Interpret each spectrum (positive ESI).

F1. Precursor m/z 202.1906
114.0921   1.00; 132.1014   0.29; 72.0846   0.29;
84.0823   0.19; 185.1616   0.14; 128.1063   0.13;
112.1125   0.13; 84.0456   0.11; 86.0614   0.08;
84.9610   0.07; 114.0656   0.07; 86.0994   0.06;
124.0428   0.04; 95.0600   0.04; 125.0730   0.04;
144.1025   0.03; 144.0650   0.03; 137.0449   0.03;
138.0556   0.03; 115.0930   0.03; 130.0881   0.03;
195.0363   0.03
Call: Ion formula probably C10H24N3O+. The call may need more than this one scan. Estimated probability 0.79. Eluted at 0.2 min.
Ranked candidates for C10H23N3O [M+H]+: N-[4-(4-aminobutylamino)butyl]acetamide, CC(=O)NCCCCNCCCCN 0.13 | N-[3-(4-aminobutylamino)propyl]propanamide, CCC(=O)NCCCNCCCCN (in silico) 0.07 | other 0.80
Peaks: 128.1063: C7H14NO+ (loss of C3H10N2) | 114.0921: C6H12NO+ (loss of C4H12N2) | 112.1125: C7H14N+ (loss of C3H10N2O) | 95.0600: C5H7N2+

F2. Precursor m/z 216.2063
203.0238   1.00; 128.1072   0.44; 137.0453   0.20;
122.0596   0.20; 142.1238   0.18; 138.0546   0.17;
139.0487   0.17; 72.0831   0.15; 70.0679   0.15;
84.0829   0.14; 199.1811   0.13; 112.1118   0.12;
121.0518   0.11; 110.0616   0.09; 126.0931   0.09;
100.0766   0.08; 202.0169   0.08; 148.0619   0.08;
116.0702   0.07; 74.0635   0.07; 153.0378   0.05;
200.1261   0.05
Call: Precursor loses NH3 to 199.1811. Low-mass fragments fit 128.1072 C7H14NO+, 112.1118 C7H14N+. Formula: undetermined. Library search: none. Eluted at 0.3 min.

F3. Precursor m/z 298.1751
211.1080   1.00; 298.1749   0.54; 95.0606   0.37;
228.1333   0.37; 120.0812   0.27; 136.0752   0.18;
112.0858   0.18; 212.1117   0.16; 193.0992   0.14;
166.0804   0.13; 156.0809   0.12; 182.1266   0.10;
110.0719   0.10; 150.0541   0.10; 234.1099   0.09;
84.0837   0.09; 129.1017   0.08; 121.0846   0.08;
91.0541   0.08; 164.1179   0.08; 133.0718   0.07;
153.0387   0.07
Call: Low-mass fragments fit 164.1179 C9H14N3+, 120.0812 C8H10N+, 95.0606 C5H7N2+, 91.0541 C7H7+. Possible markers: 120.0812 (phenylalanine immonium). Formula candidates: C14H24N3O4+, score 0.42. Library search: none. Eluted at 0.5 min.

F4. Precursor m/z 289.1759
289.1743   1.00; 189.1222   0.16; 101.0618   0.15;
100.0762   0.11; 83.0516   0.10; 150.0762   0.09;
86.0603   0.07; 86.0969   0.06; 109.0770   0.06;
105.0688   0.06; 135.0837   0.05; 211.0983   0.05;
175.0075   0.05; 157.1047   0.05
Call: Ion formula probably C13H25N2O5+. Eluted at 0.9 min.

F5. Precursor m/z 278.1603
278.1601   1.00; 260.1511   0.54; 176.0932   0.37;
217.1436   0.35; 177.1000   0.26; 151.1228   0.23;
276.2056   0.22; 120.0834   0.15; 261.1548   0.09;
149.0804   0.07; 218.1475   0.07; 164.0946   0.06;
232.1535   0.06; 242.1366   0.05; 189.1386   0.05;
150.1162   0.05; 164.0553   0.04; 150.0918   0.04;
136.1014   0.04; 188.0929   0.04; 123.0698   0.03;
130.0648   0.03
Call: [M+H]+ of C13H19N5O2; a weak lead is CCc1nc2ncnn2c(N)c1CCCCCC(=O)O or something close to it. Estimated probability 0.50. Eluted at 3.0 min.
Ranked candidates for C13H19N5O2 [M+H]+: CCc1nc2ncnn2c(N)c1CCCCCC(=O)O 0.40 | Cc1nc(N2CCC(O)C(C)(O)C2)c2cnn(C)c2n1 0.03 | other 0.57
Peaks: 278.1601: C13H20N5O2+ precursor | 260.1511: C13H18N5O+ (loss of H2O) | 217.1436: C12H17N4+ (loss of CH3NO2) | 189.1386: C12H17N2+ (loss of CH3N3O2) | 188.0929: C9H10N5+ (loss of C4H10O2) | 177.1000: C8H11N5+• | 176.0932: C8H10N5+ | 164.0946: C9H12N2O+• | 151.1228: C9H15N2+ | 150.0918: C9H12NO+ | 130.0648: C9H8N+

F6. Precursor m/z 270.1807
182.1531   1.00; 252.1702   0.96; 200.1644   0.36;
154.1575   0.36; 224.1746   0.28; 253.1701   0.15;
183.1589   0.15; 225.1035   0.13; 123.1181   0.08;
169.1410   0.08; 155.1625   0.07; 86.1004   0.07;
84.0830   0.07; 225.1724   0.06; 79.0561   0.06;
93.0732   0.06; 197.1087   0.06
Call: Ion formula probably C13H24N3O3+. The call may need more than this one scan. Estimated probability 0.67. Eluted at 3.3 min.
Peaks: 252.1702: C13H22N3O2+ (loss of H2O) | 224.1746: C12H22N3O+ (loss of CH2O2) | 200.1644: C11H22NO2+ (loss of C2H2N2O) | 182.1531: C11H20NO+ (loss of C2H4N2O2)

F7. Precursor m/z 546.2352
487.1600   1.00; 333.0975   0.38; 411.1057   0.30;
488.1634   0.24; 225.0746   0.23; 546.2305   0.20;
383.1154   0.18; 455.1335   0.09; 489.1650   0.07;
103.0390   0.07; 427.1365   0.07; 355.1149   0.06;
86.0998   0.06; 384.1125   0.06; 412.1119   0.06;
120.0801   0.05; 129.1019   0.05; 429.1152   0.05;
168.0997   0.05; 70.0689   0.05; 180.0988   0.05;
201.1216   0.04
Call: Low-mass fragments fit 120.0801 C8H10N+, 103.0390 C4H7O3+. Formula: undetermined. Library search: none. Eluted at 3.4 min.

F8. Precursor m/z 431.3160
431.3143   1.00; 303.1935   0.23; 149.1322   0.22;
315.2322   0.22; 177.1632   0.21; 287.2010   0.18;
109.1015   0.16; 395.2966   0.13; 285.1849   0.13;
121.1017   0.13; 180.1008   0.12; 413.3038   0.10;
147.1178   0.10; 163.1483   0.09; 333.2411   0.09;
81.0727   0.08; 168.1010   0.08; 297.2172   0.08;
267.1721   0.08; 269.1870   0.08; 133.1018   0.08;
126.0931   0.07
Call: Ion formula probably C27H43O4+. Eluted at 3.9 min.

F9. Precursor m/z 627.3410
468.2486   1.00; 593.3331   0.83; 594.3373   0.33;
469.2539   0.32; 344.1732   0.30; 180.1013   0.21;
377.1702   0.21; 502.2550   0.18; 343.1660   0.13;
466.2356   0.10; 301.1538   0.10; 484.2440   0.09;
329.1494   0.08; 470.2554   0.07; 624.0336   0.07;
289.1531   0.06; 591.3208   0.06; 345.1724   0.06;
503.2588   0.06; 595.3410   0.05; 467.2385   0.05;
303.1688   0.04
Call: Ion C33H47N4O8+, likely [M+H]+ of C33H46N4O8; structure open. Likely class: Tetrapyrroles and derivatives. Estimated probability 0.74. Eluted at 4.2 min.
Peaks: 502.2550: C26H36N3O7+ | 484.2440: C26H34N3O6+ | 468.2486: C26H34N3O5+ | 467.2385: C23H35N2O8+ | 377.1702: C19H25N2O6+ | 344.1732: C19H24N2O4+• | 343.1660: C19H23N2O4+ | 329.1494: C18H21N2O4+ | 303.1688: C17H23N2O3+ | 301.1538: C17H21N2O3+ | 289.1531: C16H21N2O3+ | 180.1013: C10H14NO2+

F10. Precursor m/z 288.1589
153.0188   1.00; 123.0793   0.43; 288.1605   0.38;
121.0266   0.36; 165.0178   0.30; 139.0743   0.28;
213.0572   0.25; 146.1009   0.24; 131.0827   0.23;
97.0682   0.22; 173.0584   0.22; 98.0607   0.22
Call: Ion C17H22NO3+, likely [M+H]+ of C17H21NO3; structure open. Eluted at 4.5 min.

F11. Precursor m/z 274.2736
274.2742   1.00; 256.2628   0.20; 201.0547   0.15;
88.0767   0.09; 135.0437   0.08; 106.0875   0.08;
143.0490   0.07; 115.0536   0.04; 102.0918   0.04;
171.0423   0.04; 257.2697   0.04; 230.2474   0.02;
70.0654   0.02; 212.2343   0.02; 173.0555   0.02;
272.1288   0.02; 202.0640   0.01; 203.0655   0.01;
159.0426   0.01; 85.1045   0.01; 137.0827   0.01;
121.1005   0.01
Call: The ion is C16H36NO2+. Eluted at 5.2 min.

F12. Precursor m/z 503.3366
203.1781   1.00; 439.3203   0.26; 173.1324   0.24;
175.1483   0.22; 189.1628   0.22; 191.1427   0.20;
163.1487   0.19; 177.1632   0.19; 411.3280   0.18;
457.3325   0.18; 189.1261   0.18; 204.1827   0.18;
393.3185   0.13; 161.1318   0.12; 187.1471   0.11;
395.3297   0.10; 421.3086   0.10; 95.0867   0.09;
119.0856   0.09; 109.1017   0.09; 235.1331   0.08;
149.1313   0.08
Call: The ion is C30H47O6+. Likely class: Prenol lipids. Estimated probability 1.00. Eluted at 5.3 min.
Peaks: 457.3325: C29H45O4+ (loss of CH2O2) | 439.3203: C29H43O3+ (loss of CH2O2 + H2O) | 421.3086: C29H41O2+ (loss of CH6O4) | 395.3297: C28H43O+ | 235.1331: C14H19O3+ | 191.1427: C13H19O+ | 189.1628: C14H21+ | 187.1471: C14H19+ | 177.1632: C13H21+ | 175.1483: C13H19+ | 173.1324: C13H17+ | 163.1487: C12H19+ | 161.1318: C12H17+ | 119.0856: C9H11+ | 109.1017: C8H13+

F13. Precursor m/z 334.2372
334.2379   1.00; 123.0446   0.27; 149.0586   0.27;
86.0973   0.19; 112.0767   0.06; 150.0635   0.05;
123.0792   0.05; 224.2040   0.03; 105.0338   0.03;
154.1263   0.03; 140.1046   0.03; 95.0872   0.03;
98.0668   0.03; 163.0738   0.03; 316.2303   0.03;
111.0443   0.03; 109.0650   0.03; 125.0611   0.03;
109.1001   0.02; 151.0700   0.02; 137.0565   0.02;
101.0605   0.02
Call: The ion is C20H32NO3+. This scan alone may not settle the call. Eluted at 5.8 min.

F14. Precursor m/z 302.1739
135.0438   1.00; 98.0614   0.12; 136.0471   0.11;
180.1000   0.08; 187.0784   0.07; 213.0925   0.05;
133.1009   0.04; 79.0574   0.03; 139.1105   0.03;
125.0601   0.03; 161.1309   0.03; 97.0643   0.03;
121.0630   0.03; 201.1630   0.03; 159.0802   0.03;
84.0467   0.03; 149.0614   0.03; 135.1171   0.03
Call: Formula candidates: C18H24NO3+, score 0.61. The first would be C18H23NO3 as [M+H]+. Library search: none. Eluted at 5.8 min.

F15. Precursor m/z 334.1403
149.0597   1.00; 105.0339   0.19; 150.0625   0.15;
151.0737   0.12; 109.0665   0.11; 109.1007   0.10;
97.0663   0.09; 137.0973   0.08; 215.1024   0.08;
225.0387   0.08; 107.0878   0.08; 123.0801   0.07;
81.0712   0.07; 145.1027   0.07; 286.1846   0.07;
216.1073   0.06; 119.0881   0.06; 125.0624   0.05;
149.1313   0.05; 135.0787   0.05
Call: Tentatively Piperettine, O=C(C=CC=CC=Cc1ccc2c(c1)OCO2)N1CCCCC1 (C19H21NO3, [M+Na]+). Likely class: Benzodioxoles. This ion alone may not settle the call. Estimated probability 0.62. Eluted at 6.1 min.
Peaks: 151.0737: C7H12NaO2+ | 149.0597: C9H9O2+ | 135.0787: C7H12NaO+ | 123.0801: C8H11O+ | 109.1007: C8H13+ | 105.0339: C7H5O+

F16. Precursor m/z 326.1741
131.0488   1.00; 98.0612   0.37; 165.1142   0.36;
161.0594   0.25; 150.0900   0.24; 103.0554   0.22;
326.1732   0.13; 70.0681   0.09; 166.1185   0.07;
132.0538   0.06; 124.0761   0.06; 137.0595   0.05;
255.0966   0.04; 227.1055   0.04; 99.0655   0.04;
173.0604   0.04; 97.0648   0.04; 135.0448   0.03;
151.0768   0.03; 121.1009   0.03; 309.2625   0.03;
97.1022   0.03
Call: Tentatively O=C(C=CC=CCCC=Cc1ccc2c(c1)OCO2)N1CCCC1 (C20H23NO3, [M+H]+). Likely class: Benzodioxoles. Estimated probability 0.70. Eluted at 6.1 min.
Ranked candidates for C20H23NO3 [M+H]+: O=C(C=CC=CCCC=Cc1ccc2c(c1)OCO2)N1CCCC1 0.70 | other 0.30
Peaks: 326.1732: C20H24NO3+ precursor | 227.1055: C15H15O2+ (loss of C5H9NO) | 165.1142: C10H15NO+• | 161.0594: C10H9O2+ | 137.0595: C8H9O2+ | 131.0488: C9H7O+ | 124.0761: C7H10NO+

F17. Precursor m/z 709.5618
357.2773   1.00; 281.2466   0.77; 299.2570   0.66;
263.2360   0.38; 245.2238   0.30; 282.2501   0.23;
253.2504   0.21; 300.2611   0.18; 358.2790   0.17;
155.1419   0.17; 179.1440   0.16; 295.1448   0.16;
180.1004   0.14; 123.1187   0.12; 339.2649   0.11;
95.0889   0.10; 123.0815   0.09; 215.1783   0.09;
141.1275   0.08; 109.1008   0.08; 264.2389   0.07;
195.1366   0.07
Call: Low-mass fragments fit 141.1275 C9H17O+, 109.1008 C8H13+. Formula: undetermined. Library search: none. Eluted at 6.2 min.

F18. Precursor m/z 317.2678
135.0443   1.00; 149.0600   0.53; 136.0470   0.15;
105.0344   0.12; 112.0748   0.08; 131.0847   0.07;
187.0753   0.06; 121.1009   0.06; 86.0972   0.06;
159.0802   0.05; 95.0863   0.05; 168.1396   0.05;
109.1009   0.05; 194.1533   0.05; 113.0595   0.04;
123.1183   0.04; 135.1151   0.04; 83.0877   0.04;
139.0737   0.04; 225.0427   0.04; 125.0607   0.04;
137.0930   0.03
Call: Ion C18H37O4+, likely [M+H]+ of C18H36O4; structure open. Eluted at 6.3 min.

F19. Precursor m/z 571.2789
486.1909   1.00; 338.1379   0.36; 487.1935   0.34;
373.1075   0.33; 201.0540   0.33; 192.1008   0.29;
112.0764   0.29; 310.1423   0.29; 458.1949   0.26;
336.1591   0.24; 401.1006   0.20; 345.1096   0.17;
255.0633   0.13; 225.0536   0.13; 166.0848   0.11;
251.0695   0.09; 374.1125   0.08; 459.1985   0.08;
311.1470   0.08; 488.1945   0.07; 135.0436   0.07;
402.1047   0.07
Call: [M+H]+ of C34H38N2O6; a weak lead is O=C(C1C=CC(c2ccc3c(c2)OCO3)C(C=Cc2ccc3c(c2)OCO3)C1C(=O)N1CCCCC1)N1CCCCC1 or something close to it. Likely class: Benzodioxoles. Estimated probability 0.51. Eluted at 6.7 min.
Ranked candidates for C34H38N2O6 [M+H]+: O=C(C1C=CC(c2ccc3c(c2)OCO3)C(C=Cc2ccc3c(c2)OCO3)C1C(=O)N1CCCCC1)N1CCCCC1 0.29 | O=C(C1C=CC(c2ccc3c(c2)OCO3)C(C(=O)N2CCCCC2)C1C=Cc1ccc2c(c1)OCO2)N1CCCCC1 0.13 | Pipercyclobutanamide A(rel), O=C(C=CC1C(C=Cc2ccc3c(c2)OCO3)C(C(=O)N2CCCCC2)C1c1ccc2c(c1)OCO2)N1CCCCC1 0.05 | O=C(C=CC1C(c2ccc3c(c2)OCO3)C=CC(C(=O)N2CCCCC2)C1c1ccc2c(c1)OCO2)N1CCCCC1 0.05 | O=C(C1C(C=Cc2ccc3c(c2)OCO3)C(C=Cc2ccc3c(c2)OCO3)C1C(=O)N1CCCCC1)N1CCCCC1 0.03 | other 0.45
Peaks: 486.1909: C29H28NO6+ (loss of C5H11N) | 458.1949: C28H28NO5+ | 401.1006: C24H17O6+ | 373.1075: C23H17O5+ | 345.1096: C17H17N2O6+ | 338.1379: C20H20NO4+ | 336.1591: C21H22NO3+ | 310.1423: C19H20NO3+ | 251.0695: C16H11O3+ | 225.0536: C14H9O3+ | 201.0540: C12H9O3+ | 135.0436: C8H7O2+ | 112.0764: C6H10NO+

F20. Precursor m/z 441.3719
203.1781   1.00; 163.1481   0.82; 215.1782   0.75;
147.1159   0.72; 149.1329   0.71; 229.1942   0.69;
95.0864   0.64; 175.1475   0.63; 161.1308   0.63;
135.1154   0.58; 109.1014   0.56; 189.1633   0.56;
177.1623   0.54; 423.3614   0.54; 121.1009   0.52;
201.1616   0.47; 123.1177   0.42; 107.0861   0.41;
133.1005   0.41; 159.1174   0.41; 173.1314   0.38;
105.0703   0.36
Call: The ion is C30H49O2+. Likely class: Prenol lipids. Estimated probability 1.00. Eluted at 7.3 min.
Peaks: 423.3614: C30H47O+ (loss of H2O) | 229.1942: C17H25+ | 189.1633: C14H21+ | 175.1475: C13H19+ | 173.1314: C13H17+ | 163.1481: C12H19+ | 159.1174: C12H15+ | 149.1329: C11H17+ | 147.1159: C11H15+ | 133.1005: C10H13+ | 123.1177: C9H15+ | 121.1009: C9H13+ | 109.1014: C8H13+ | 107.0861: C8H11+ | 105.0703: C8H9+ | 95.0864: C7H11+

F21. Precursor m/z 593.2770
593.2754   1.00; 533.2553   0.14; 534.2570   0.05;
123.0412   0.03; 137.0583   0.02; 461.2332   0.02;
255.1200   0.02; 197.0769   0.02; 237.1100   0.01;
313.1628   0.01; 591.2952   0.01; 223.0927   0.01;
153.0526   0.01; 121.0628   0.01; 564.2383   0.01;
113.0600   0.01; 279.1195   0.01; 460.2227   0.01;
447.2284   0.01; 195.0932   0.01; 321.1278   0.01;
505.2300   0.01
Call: Precursor loses C2H4O2 to 533.2553. Low-mass fragments fit 113.0600 C6H9O2+. Formula: undetermined. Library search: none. Eluted at 8.2 min.

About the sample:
Sample origin: Homo sapiens
MS platform: maXis
Preparation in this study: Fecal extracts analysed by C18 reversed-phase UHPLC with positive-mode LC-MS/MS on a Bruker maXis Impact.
Time: post supplementation
Treatment: ketone supplementation with ketogenic diet
Method: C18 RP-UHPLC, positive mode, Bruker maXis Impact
Material: feces
Data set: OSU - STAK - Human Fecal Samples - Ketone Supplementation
Tags: fecal, ketone, human
